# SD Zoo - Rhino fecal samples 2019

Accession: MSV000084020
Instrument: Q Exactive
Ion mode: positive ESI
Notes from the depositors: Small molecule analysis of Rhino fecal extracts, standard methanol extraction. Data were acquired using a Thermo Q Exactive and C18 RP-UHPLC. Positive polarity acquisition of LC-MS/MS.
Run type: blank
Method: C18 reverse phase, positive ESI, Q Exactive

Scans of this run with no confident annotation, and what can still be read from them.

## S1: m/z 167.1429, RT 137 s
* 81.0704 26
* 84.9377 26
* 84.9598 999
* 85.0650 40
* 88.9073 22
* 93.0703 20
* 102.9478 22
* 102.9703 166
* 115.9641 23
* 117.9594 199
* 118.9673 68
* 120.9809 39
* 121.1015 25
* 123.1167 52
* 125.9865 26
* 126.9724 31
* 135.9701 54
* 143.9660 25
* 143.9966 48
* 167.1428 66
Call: Best ion formula, uncertain: C11H19O+. This scan alone may not settle the call. Much of the strong signal is not assigned to this ion.

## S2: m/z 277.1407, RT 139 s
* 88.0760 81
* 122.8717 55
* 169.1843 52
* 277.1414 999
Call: Composition C14H22NaO4+; not identified further. Another ion of the same compound would help confirm this.

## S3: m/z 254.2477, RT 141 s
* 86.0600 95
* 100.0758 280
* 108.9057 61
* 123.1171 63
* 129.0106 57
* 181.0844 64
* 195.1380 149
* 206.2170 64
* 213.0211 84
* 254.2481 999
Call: Best ion formula, uncertain: C16H32NO+.

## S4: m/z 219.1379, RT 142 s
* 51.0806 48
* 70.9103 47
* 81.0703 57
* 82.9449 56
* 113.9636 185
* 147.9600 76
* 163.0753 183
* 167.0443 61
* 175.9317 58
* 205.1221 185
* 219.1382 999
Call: Composition C14H19O2+; not identified further.

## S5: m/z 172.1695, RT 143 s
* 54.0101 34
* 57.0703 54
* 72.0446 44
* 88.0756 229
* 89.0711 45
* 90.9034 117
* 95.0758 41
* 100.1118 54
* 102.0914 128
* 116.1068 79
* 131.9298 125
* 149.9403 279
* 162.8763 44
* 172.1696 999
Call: Ion C10H22NO+, likely [M+H]+ of C10H21NO; structure open.

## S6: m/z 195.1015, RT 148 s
* 58.0656 113
* 72.9375 218
* 90.9479 39
* 95.0492 928 (C6H7O+ (loss of C5H8O2))
* 112.9670 46
* 113.9637 938
* 121.0284 83 (C7H5O2+ (loss of C4H10O))
* 121.1014 25
* 123.0804 116 (C8H11O+ (loss of C3H4O2))
* 131.9743 422
* 135.0440 424 (C8H7O2+ (loss of C3H8O))
* 136.0477 53
* 137.0962 30
* 139.0390 32
* 149.0598 278 (C9H9O2+ (loss of C2H6O))
* 154.9910 22
* 167.0704 999 (C9H11O3+ (loss of C2H4))
* 168.0735 51
* 195.1017 64 (C11H15O3+ (precursor))
Call: [M+H]+ of C11H14O3; a weak lead is Ethyl 4-ethoxybenzoate, CCOC(=O)c1ccc(OCC)cc1 or something close to it.
Possible structures for C11H14O3 [M+H]+ (probability): Ethyl 4-ethoxybenzoate, CCOC(=O)c1ccc(OCC)cc1: 0.25; none of these: 0.75

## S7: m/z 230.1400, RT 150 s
* 107.0602 48 (C6H7N2+ (loss of C6H9N3))
* 124.0872 122 (C6H10N3+ (loss of C6H6N2))
* 148.0871 169 (C8H10N3+ (loss of C4H6N2))
* 195.0675 45
* 209.9015 59
* 230.1403 999 (C12H16N5+ (precursor))
Call: Best ion formula, uncertain: C12H16N5+.

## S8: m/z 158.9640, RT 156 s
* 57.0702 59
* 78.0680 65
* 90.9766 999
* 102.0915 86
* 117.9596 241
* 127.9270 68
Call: Reads as inorganic or metal-containing ion.
